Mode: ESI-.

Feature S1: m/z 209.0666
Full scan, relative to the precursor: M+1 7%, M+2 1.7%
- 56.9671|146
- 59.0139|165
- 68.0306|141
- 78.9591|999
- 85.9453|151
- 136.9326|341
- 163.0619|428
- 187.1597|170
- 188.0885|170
The ion is C7H13O7-. Much of the strong signal is not assigned to this ion. Retention 3.0 min. Energy setting: 60.

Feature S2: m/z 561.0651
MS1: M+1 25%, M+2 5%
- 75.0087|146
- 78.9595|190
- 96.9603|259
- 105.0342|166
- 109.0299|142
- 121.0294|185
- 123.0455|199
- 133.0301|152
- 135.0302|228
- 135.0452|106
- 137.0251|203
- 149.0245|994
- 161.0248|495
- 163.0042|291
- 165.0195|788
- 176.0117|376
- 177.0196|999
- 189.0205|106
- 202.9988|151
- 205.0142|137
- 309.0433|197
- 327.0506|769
Low-mass fragments fit 123.0455 C7H7O2-, 121.0294 C7H5O2-, 109.0299 C6H5O2-, 105.0342 C7H5O-, 75.0087 C2H3O3-. No formula scored well. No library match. Retention 3.4 min. Energy setting: 60.

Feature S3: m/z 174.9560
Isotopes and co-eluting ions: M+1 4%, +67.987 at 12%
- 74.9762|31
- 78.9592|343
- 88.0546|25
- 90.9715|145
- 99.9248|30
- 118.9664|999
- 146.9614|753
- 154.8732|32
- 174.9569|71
Likely inorganic or metal-containing ion. Retention 3.1 min. Energy setting: 60.

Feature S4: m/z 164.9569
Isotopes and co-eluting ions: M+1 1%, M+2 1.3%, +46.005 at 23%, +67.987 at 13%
- 65.5369|10
- 78.9592|999 <O3P- loss of CH3NaO3>
- 96.9697|512 <H2O4P- loss of CHNaO2>
[M+Na-2H]- of CH5O6P; a weak lead is dihydroxymethyl dihydrogen phosphate, O=P(O)(O)OC(O)O or something close to it. This ion alone may not settle the call. Retention 3.1 min. Energy setting: 60.

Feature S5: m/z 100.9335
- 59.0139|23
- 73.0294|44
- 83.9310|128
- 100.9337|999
Likely inorganic or metal-containing ion. This scan alone may not settle the call. Retention 3.1 min. Energy setting: 60.

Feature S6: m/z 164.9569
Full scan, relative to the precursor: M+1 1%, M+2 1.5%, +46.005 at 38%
- 78.9591|999 <O3P- loss of CH3NaO3>
- 96.9697|512 <H2O4P- loss of CHNaO2>
[M+Na-2H]- of CH5O6P; a weak lead is dihydroxymethyl dihydrogen phosphate, O=P(O)(O)OC(O)O or something close to it. This ion alone may not settle the call. Retention 3.2 min. Energy setting: 60.

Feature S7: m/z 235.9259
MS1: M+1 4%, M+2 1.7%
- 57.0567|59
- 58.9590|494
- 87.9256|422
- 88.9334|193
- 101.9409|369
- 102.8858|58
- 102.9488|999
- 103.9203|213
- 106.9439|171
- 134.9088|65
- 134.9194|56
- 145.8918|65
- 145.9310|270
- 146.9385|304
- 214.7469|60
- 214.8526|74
Likely inorganic or metal-containing ion. Retention 3.5 min. Energy setting: 60.

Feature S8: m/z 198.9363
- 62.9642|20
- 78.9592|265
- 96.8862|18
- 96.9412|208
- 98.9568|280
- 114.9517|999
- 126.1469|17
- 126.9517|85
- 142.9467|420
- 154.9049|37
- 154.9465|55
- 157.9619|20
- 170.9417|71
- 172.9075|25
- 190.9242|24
Likely inorganic or metal-containing ion. Retention 3.5 min. Energy setting: 60.

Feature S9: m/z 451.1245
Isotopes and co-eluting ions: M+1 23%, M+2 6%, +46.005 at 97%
- 69.0346|116 <C4H5O->
- 78.9592|100
- 81.0347|103 <C5H5O->
- 83.0139|179 <C4H3O2->
- 93.0346|136 <C6H5O->
- 97.0298|246 <C5H5O2->
- 109.0296|619 <C6H5O2->
- 121.0297|149 <C7H5O2->
- 122.0374|131 <C7H6O2-•>
- 123.0453|628 <C7H7O2->
- 125.0244|185 <C6H5O3->
- 135.0452|141 <C8H7O2->
- 137.0247|365 <C7H5O3->
- 139.0403|100 <C7H7O3->
- 149.0246|162 <C8H5O3->
- 151.0403|204 <C8H7O3->
- 159.0450|100 <C10H7O2->
- 203.0719|188 <C12H11O3->
- 205.0513|161 <C11H9O4->
- 245.0819|244 <C14H13O4->
- 289.0721|999 <C15H13O6->
- 331.0828|542 <C17H15O7->
[M-H]- of C21H24O11; a weak lead is Catechin 7-O-glucopyranoside, OCC1OC(Oc2cc(O)c3c(c2)OC(c2ccc(O)c(O)c2)C(O)C3)C(O)C(O)C1O or something close to it. Likely class: Flavonoids. Retention 3.4 min. Energy setting: 60.
Possible structures for C21H24O11 [M-H]- (probability): Catechin 7-O-glucopyranoside, OCC1OC(Oc2cc(O)c3c(c2)OC(c2ccc(O)c(O)c2)C(O)C3)C(O)C(O)C1O, p=0.38; Catechin-5-O-glucoside, OCC1OC(Oc2cc(O)cc3c2CC(O)C(c2ccc(O)c(O)c2)O3)C(O)C(O)C1O, p=0.14; not listed, p=0.48

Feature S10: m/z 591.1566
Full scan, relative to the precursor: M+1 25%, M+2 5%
- 71.0139|223 <C3H3O2->
- 99.0089|590 <C4H3O3->
- 112.9882|999 <C4HO4->
- 123.0089|439
- 135.0455|343 <C8H7O2->
- 142.9986|474 <C5H3O5->
- 149.0244|293 <C8H5O3->
- 161.0245|317 <C9H5O3->
- 163.0401|637 <C9H7O3->
- 164.0480|206 <C9H8O3-•>
- 173.0095|695 <C6H5O6->
- 174.0171|330 <C6H6O6-•>
- 175.0400|166 <C10H7O3->
- 178.0636|278 <C10H10O3-•>
- 191.0353|382 <C10H7O4->
- 193.0869|255 <C11H13O3->
- 203.0354|206 <C11H7O4->
- 247.0263|290
- 262.0482|196 <C13H10O6-•>
- 265.0722|214 <C13H13O6->
- 277.0720|769 <C14H13O6->
- 337.0927|718 <C16H17O8->
Tentative composition C24H31O17-. Retention 3.2 min. Energy setting: 60.

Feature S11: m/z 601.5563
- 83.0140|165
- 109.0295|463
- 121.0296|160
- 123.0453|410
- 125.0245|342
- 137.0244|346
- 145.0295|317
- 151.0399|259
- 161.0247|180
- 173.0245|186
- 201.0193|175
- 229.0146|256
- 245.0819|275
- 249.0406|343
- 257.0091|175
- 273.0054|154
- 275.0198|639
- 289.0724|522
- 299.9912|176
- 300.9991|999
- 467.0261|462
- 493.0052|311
Low-mass fragments fit 151.0399 C8H7O3-, 125.0245 C6H5O3-, 123.0453 C7H7O2-, 109.0295 C6H5O2-, 83.0140 C4H3O2-. No formula scored well. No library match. Retention 3.5 min. Energy setting: 60.

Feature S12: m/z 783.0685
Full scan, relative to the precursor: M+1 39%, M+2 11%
- 117.0348|85 <C8H5O->
- 133.0295|39
- 145.0296|147 <C9H5O2->
- 147.0453|56 <C9H7O2->
- 157.0297|44
- 161.0244|37
- 163.0402|68 <C9H7O3->
- 173.0247|92
- 175.0404|39
- 185.0248|73
- 200.0121|36
- 201.0197|112
- 203.0352|75 <C11H7O4->
- 229.0145|159
- 231.0295|41 <C12H7O5->
- 249.0411|77 <C12H9O6->
- 257.0093|103
- 258.0176|51
- 275.0203|477 <C13H7O7->
- 283.9962|51
- 299.9920|46
- 300.9993|999
[M-H]- of C34H24O22; a weak lead is O=C1OC2C(O)OC3COC(=O)c4cc(O)c(O)c(O)c4-c4c(cc(O)c(O)c4O)C(=O)OC3C2OC(=O)c2cc(O)c(O)c(O)c2-c2cc1c(O)c(O)c2O or something close to it. Likely class: Tannins. Retention 3.4 min. Energy setting: 60.
Possible structures for C34H24O22 [M-H]- (probability): Pedunculagin, O=C1OCC2OC(O)C3OC(=O)c4cc(O)c(O)c(O)c4-c4c(cc(O)c(O)c4O)C(=O)OC3C2OC(=O)c2cc(O)c(O)c(O)c2-c2c1cc(O)c(O)c2O, p=0.35; O=C1OCC2OC(O)C3OC(=O)c4cc(O)c(O)c(O)c4-c4c(cc(O)c(O)c4O)C(=O)OC2C3OC(=O)c2cc(O)c(O)c(O)c2-c2c1cc(O)c(O)c2O, p=0.05; O=C1OC2C(O)OC3COC(=O)c4cc(O)c(O)c(O)c4-c4c(cc(O)c(O)c4O)C(=O)OC3C2OC(=O)c2cc(O)c(O)c(O)c2-c2cc1c(O)c(O)c2O, p=0.04; O=C1OCC2OC3OC(=O)c4cc(O)c(O)c(O)c4-c4c(cc(O)c(O)c4O)C(=O)OC(C3O)C2OC(=O)c2cc(O)c(O)c(O)c2-c2c1cc(O)c(O)c2O, p=0.03; not listed, p=0.53

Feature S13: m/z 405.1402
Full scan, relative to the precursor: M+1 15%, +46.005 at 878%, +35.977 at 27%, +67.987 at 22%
- 78.9588|83
- 87.8922|68
- 108.0221|150 <C6H4O2-•>
- 109.0301|80 <C6H5O2->
- 121.0291|71 <C7H5O2->
- 136.0167|237 <C7H4O3-•>
- 137.0244|220 <C7H5O3->
- 138.9927|68
- 149.0251|109 <C8H5O3->
- 151.0401|127 <C8H7O3->
- 164.0116|120
- 165.0192|558 <C8H5O4->
- 165.0870|66
- 177.0189|150 <C9H5O4->
- 179.0351|999 <C9H7O4->
- 180.0433|191 <C9H8O4-•>
- 194.0589|268 <C10H10O4-•>
- 195.0667|861 <C10H11O4->
- 225.0776|93 <C11H13O5->
- 245.1945|65
- 282.8535|86
- 338.6633|76
[M-H]- of C17H26O11; a weak lead is COc1cc(C(O)C(O)CO)cc(OC)c1OC1OC(CO)C(O)C(O)C1O or something close to it. Retention 3.1 min. Energy setting: 60.
Possible structures for C17H26O11 [M-H]- (probability): COc1cc(C(O)C(O)CO)cc(OC)c1OC1OC(CO)C(O)C(O)C1O, p=0.21; COc1cc(C(O)C(CO)OC2OC(CO)C(O)C(O)C2O)cc(OC)c1O, p=0.04; not listed, p=0.75

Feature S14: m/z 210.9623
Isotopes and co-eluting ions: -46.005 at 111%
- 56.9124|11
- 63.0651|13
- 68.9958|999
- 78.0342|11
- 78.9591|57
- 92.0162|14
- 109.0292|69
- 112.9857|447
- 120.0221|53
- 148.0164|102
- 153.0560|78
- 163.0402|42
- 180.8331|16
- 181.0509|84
Likely inorganic or metal-containing ion. Retention 3.6 min. Energy setting: 60.

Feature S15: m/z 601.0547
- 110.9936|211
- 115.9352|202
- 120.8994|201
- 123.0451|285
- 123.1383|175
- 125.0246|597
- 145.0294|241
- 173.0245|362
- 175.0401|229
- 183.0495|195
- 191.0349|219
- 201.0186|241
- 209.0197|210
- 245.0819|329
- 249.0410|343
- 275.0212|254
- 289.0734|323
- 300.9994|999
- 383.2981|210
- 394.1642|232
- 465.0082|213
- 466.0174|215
Likely multiply charged ion. This ion alone may not settle the call. Retention 3.5 min. Energy setting: 60.

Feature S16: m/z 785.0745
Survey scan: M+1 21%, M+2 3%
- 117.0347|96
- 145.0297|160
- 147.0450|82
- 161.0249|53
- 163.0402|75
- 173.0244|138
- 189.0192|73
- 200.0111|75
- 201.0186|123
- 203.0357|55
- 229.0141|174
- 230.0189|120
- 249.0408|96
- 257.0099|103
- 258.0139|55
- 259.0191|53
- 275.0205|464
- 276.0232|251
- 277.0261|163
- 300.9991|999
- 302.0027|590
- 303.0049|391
Likely formula C34H24O22 ([M-H]-, ion C34H23O22-). The selected precursor is its M+2 isotope peak. Retention 3.4 min. Energy setting: 60.

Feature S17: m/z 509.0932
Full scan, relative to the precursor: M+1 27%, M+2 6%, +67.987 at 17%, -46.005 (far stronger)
- 73.0860|119
- 75.0089|295 <C2H3O3->
- 75.0774|115
- 98.9008|135
- 123.0455|167 <C7H7O2->
- 133.0298|144 <C8H5O2->
- 135.9423|149
- 137.0249|160 <C7H5O3->
- 149.0243|999 <C8H5O3->
- 161.0251|515 <C9H5O3->
- 163.0047|237
- 165.0193|735 <C8H5O4->
- 176.0114|279
- 177.0194|716 <C9H5O4->
- 205.0143|230
- 327.0516|716 <C17H11O7->
- 364.6945|175
- 407.1546|183
- 468.3177|169
Tentative composition C22H21O14-. Retention 3.5 min. Energy setting: 60.

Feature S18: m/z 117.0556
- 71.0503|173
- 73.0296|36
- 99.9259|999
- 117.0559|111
The ion is C5H9O3-. This scan alone may not settle the call. The spectrum may be mixed. Retention 3.4 min. Energy setting: 60.

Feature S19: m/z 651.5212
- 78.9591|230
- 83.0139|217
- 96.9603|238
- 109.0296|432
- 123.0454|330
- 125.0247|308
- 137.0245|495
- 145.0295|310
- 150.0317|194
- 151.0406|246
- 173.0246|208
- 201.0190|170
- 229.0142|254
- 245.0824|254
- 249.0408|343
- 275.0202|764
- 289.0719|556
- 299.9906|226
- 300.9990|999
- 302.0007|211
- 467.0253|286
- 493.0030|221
Low-mass fragments fit 125.0247 C6H5O3-, 123.0454 C7H7O2-, 109.0296 C6H5O2-, 83.0139 C4H3O2-. No formula scored well. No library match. The spectrum may be mixed. Retention 3.5 min. Energy setting: 60.

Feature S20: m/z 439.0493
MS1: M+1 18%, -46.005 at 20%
- 51.0571|93
- 56.9186|99
- 58.0708|99
- 68.9959|973 <CF3->
- 81.0349|123
- 93.0345|509 <C6H5O->
- 107.0142|147
- 111.0451|134 <C6H7O2->
- 112.9855|145 <C2F3O2->
- 123.0088|158
- 124.0168|259 <C6H4O3-•>
- 125.0244|999 <C6H5O3->
- 168.0071|161
- 169.0143|989 <C7H5O5->
- 247.0598|116 <C11H10F3O3->
- 325.0533|121 <C15H11F2O6->
- 382.6582|121
- 411.4223|128
Tentative composition C16H14F3O11-. Retention 3.0 min. Energy setting: 60.

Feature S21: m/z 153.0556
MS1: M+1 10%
- 81.0347|32
- 91.0189|12
- 93.0346|26
- 95.0503|47 <C6H7O- loss of C2H2O2>
- 108.0217|91
- 109.0295|271 <C6H5O2- loss of C2H4O>
- 122.0374|98
- 123.0453|999 <C7H7O2- loss of CH2O>
- 153.0559|150 <C8H9O3- precursor>
Tentatively Hydroxytyrosol, OCCc1ccc(O)c(O)c1 (C8H10O3, [M-H]-). Likely class: Phenols. Retention 3.2 min. Energy setting: 60.
Possible structures for C8H10O3 [M-H]- (probability): Hydroxytyrosol, OCCc1ccc(O)c(O)c1, p=0.68; 5-hydroxy-2-oxabicyclo[3.3.1]non-7-en-6-one, O=C1C=CC2CC1(O)CCO2, p=0.06; 4-hydroxy-4-(2-hydroxyethyl)cyclohexa-2,5-dien-1-one, O=C1C=CC(O)(CCO)C=C1, p=0.04; not listed, p=0.22

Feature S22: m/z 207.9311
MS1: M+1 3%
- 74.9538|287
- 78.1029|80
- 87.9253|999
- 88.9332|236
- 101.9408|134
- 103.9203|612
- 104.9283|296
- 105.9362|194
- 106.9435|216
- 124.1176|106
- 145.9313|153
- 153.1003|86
Likely inorganic or metal-containing ion. Retention 3.5 min. Energy setting: 60.

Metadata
Organism: Quercus ilex
MS platform: Thermo Q Exactive Orbitrap
Study design: Holm oak seedlings from two populations were either kept well watered and uninoculated or exposed to combined stress (Phytophthora cinnamomi inoculation plus withheld water). Leaf metabolomes were compared on day 12 to find pathways tied to pathogen and drought response.
Method: negative mode
Material: leaf
Time: day 12
Treatment: combined stress (P. cinnamomi inoculation plus drought)
Sample: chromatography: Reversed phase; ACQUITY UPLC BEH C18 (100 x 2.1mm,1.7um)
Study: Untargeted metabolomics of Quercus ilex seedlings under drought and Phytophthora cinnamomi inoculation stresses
